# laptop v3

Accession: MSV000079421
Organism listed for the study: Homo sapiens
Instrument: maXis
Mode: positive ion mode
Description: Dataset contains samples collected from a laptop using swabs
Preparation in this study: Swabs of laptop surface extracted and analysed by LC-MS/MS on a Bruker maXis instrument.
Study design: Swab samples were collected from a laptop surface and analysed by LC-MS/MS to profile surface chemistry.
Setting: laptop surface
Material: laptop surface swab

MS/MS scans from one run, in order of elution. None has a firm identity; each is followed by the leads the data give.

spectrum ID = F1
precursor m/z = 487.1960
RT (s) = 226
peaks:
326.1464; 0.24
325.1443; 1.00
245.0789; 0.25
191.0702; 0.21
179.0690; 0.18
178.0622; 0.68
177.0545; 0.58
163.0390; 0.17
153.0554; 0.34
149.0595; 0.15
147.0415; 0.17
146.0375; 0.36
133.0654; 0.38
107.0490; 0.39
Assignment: Precursor loses C6H10O5 to 325.1443. Fragments with one fitting formula: 153.0554 C8H9O3+.

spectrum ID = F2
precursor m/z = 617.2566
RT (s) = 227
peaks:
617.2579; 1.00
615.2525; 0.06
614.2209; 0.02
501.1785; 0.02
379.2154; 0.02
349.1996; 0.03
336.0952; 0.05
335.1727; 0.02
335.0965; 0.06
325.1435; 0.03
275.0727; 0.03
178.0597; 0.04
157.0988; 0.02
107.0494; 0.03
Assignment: Best ion formula, uncertain: C30H42NaO12+. This scan alone may not settle the call.

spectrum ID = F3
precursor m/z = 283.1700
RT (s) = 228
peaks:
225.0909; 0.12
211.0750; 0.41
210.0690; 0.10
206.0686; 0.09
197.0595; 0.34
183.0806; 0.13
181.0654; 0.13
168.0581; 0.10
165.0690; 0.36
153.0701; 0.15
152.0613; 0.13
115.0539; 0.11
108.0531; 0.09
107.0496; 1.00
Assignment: Best ion formula, uncertain: C19H23O2+. (p = 0.70)
